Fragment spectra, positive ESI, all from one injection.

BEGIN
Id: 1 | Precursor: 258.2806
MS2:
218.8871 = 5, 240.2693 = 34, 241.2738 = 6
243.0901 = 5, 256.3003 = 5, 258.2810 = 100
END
Tentative formulas, best first: C16H36NO+ 0.90. If right, neutral C16H35NO, [M+H]+. Mass differences fit H2O to 240.2693. RT 5.6 min.

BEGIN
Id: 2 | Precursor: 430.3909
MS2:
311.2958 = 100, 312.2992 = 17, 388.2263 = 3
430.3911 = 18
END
Tentatively bis(2-hydroxyethyl)-methyl-(2-octadecanoyloxyethyl)azanium, CCCCCCCCCCCCCCCCCC(=O)OCC[N+](C)(CCO)CCO or a related isomer (C25H52NO4, [M]+). Estimated probability 0.62. RT 6.9 min.
Ranked candidates: bis(2-hydroxyethyl)-methyl-(2-octadecanoyloxyethyl)azanium, CCCCCCCCCCCCCCCCCC(=O)OCC[N+](C)(CCO)CCO as [M]+: 62%; 2-(2-prop-2-enoxyethoxy)ethyl octadecanoate, C=CCOCCOCCOC(=O)CCCCCCCCCCCCCCCCC as [M+NH4]+: 4%; 2-[2-[2-(methylamino)ethoxy]ethoxy]ethyl octadecanoate, CCCCCCCCCCCCCCCCCC(=O)OCCOCCOCCNC as [M+H]+: 3%; none of these: 31%
Peak assignments: 430.3911 = C25H52NO4+ precursor; 311.2958 = C20H39O2+

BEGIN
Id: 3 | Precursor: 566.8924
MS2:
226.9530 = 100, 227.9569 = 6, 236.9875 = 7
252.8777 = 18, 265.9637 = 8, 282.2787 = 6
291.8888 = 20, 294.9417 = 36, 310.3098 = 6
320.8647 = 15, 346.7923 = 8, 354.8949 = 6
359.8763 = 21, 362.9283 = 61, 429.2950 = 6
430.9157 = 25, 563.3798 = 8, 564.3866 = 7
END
Reads as inorganic or metal-containing ion. Estimated probability 0.65. RT 10.0 min.

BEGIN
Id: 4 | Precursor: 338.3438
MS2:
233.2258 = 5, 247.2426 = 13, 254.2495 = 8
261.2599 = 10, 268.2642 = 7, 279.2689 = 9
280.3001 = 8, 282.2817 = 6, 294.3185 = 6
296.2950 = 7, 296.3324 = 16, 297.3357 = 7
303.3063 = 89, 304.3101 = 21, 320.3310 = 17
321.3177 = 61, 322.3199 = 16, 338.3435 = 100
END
Composition C22H44NO+; not identified further. RT 10.1 min.

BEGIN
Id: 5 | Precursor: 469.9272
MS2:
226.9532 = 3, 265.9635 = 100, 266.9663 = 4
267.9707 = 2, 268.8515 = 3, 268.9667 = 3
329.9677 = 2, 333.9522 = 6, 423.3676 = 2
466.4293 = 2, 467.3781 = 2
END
Reads as inorganic or metal-containing ion. Estimated probability 0.80. RT 10.7 min.

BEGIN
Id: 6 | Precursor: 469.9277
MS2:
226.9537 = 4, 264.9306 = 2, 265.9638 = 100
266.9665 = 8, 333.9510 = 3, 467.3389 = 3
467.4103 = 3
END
Reads as inorganic or metal-containing ion. Estimated probability 0.80. RT 10.9 min.

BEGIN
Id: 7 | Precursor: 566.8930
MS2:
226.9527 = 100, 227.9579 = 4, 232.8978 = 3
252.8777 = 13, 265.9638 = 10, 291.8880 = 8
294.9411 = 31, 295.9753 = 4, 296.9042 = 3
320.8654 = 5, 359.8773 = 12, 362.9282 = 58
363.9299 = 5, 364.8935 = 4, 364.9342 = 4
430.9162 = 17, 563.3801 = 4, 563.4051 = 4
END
Reads as inorganic or metal-containing ion. Estimated probability 0.80. RT 10.2 min.

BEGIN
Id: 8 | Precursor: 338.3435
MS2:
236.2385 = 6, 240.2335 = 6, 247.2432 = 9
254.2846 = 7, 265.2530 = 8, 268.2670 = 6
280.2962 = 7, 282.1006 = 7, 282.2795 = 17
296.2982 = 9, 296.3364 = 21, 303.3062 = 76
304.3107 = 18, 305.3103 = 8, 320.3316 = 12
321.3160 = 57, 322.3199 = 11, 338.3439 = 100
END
Mass differences fit NH3 to 321.3160, H2O to 320.3316, C4H8 to 282.2795. RT 10.1 min.

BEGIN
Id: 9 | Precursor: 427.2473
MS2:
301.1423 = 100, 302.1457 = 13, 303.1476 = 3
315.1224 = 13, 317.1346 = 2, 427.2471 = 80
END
Tentative composition C24H36NaO5+. Likely class: Benzene and substituted derivatives. Estimated probability 0.77. RT 8.5 min.

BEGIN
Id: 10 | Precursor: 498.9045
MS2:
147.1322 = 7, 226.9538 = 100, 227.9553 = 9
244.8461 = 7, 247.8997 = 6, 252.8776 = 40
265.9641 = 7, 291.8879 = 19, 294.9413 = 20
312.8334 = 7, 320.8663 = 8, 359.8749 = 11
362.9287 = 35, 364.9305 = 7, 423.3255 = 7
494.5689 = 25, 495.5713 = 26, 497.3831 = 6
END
Reads as inorganic or metal-containing ion. Estimated probability 0.80. RT 10.1 min.

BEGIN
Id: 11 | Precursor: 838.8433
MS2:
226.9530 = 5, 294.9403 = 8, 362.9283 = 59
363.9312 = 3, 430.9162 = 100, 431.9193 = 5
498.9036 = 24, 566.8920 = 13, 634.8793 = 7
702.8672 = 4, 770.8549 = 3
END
Reads as salt cluster ion (C12H8O20F6Na11+). Estimated probability 0.92. RT 11.1 min.

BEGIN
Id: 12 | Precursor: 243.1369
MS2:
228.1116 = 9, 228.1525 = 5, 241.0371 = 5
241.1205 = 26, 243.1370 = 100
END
Tentative composition C14H20NaO2+. RT 7.0 min.

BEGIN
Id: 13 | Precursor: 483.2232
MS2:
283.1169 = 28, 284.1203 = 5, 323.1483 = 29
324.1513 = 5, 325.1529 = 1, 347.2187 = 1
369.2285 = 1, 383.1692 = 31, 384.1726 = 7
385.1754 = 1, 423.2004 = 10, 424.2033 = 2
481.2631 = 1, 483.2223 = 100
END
Tentative composition C22H36NaO10+. Estimated probability 0.58. RT 5.5 min.
Peak assignments: 483.2223 = C22H36NaO10+ precursor; 323.1483 = C17H23O6+; 283.1169 = C14H19O6+

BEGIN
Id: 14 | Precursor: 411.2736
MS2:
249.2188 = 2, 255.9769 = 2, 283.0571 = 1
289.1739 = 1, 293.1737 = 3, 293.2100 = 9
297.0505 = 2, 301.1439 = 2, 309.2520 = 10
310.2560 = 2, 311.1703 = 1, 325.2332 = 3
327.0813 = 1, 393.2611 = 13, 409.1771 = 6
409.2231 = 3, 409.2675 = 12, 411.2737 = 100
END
Mass differences fit H2O to 393.2611, C6H10O5 to 249.2188. RT 5.5 min.

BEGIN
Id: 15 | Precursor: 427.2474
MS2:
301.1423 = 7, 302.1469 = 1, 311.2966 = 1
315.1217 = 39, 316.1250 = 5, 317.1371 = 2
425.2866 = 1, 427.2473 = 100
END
C24H36NaO5+; most likely C24H36O5 as [M+Na]+. No structure assigned. Estimated probability 0.85. RT 8.7 min.
Peak assignments: 427.2473 = C24H36NaO5+ precursor; 315.1217 = C16H20NaO5+

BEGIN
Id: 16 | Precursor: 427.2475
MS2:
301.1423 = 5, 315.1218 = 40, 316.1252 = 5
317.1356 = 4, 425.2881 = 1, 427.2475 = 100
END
C24H36NaO5+; most likely C24H36O5 as [M+Na]+. No structure assigned. Estimated probability 0.85. RT 8.6 min.
Peak assignments: 427.2475 = C24H36NaO5+ precursor; 317.1356 = C16H22NaO5+; 315.1218 = C16H20NaO5+

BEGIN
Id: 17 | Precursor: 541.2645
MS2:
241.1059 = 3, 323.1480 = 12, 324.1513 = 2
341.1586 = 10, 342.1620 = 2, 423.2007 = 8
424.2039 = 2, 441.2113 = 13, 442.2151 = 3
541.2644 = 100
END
C25H42NaO11+; most likely C25H42O11 as [M+Na]+. No structure assigned. Likely class: Carboxylic acids and derivatives. Estimated probability 0.85. RT 5.4 min.
Peak assignments: 541.2644 = C25H42NaO11+ precursor; 241.1059 = C12H17O5+

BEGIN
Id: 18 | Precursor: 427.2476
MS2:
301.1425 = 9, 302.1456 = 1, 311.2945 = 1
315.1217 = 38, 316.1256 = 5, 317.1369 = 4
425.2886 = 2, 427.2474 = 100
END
C24H36NaO5+; most likely C24H36O5 as [M+Na]+. No structure assigned. Estimated probability 0.85. RT 8.6 min.
Peak assignments: 427.2474 = C24H36NaO5+ precursor; 315.1217 = C16H20NaO5+; 301.1425 = C18H21O4+

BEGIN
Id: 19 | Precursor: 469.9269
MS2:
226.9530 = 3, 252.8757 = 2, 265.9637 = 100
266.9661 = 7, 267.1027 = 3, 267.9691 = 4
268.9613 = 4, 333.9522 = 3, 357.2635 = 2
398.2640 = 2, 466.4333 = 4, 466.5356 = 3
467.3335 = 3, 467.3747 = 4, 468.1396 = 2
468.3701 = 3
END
Reads as inorganic or metal-containing ion. Estimated probability 0.80. RT 10.6 min.

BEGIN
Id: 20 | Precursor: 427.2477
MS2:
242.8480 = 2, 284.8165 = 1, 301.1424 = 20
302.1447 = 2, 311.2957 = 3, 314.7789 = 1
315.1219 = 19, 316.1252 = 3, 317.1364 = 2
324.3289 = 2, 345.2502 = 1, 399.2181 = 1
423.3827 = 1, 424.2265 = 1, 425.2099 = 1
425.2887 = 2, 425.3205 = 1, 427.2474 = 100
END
Tentative composition C24H36NaO5+. RT 8.2 min.

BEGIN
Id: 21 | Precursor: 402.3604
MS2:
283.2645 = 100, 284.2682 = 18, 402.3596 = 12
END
[M]+ of C23H48NO4; probably 2-hexadecanoyloxyethyl-bis(2-hydroxyethyl)-methylazanium, CCCCCCCCCCCCCCCC(=O)OCC[N+](C)(CCO)CCO or a near isomer. Estimated probability 0.70. RT 6.2 min.
Ranked candidates: 2-hexadecanoyloxyethyl-bis(2-hydroxyethyl)-methylazanium, CCCCCCCCCCCCCCCC(=O)OCC[N+](C)(CCO)CCO as [M]+: 70%; 2-[2-[2-(methylamino)ethoxy]ethoxy]ethyl hexadecanoate, CCCCCCCCCCCCCCCC(=O)OCCOCCOCCNC as [M+H]+: 3%; none of these: 27%
Peak assignments: 402.3596 = C23H48NO4+ precursor; 283.2645 = C18H35O2+

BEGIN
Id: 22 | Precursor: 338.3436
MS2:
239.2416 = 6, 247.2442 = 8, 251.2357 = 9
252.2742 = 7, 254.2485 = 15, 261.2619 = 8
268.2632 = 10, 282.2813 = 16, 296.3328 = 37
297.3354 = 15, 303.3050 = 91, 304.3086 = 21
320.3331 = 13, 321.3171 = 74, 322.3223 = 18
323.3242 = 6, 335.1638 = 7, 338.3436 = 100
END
Tentatively the lipid FA 22:1 amide (C22H43NO, [M+H]+). RT 10.0 min.

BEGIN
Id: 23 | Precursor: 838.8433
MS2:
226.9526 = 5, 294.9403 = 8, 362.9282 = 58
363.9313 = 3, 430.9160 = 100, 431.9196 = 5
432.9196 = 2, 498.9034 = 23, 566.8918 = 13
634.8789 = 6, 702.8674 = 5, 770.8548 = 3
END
Reads as salt cluster ion (C12H8O20F6Na11+). Estimated probability 0.92. RT 11.2 min.

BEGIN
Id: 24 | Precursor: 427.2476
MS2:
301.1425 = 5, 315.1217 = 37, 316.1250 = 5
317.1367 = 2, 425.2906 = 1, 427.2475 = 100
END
C24H36NaO5+; most likely C24H36O5 as [M+Na]+. No structure assigned. Estimated probability 0.85. RT 8.7 min.
Peak assignments: 427.2475 = C24H36NaO5+ precursor; 317.1367 = C16H22NaO5+; 315.1217 = C16H20NaO5+

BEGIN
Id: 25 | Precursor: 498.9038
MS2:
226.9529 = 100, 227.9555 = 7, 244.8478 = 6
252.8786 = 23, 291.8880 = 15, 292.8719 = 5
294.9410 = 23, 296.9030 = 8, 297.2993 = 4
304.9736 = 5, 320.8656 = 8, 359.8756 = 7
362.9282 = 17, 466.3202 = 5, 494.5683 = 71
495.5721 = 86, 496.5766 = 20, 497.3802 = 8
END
Reads as inorganic or metal-containing ion. Estimated probability 0.80. RT 10.2 min.

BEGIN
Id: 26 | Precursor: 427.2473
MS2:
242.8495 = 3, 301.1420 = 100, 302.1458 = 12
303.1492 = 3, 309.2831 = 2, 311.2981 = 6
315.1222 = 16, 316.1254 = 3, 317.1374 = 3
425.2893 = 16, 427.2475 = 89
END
Tentative composition C24H36NaO5+. Likely class: Benzene and substituted derivatives. Estimated probability 0.77. RT 8.5 min.

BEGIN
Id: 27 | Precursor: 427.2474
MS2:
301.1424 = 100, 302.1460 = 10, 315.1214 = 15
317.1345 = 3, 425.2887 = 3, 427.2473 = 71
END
Tentative composition C24H36NaO5+. Likely class: Benzene and substituted derivatives. Estimated probability 0.77. RT 8.5 min.
Peak assignments: 427.2473 = C24H36NaO5+ precursor; 315.1214 = C16H20NaO5+

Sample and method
Source: Streptomyces sp. S29
MS platform: Bruker maXis II
Preparation in this study: Sec-butanol extracts of ISP2 cultures, desferrioxamine-rich fractions, LC-MS on a Bruker maXis II.
Medium: ISP2
Treatment: monoculture (no partner)
Data set: Lupine rhizosphere culture collection - Streptomyces sp. S29 coculture dataset
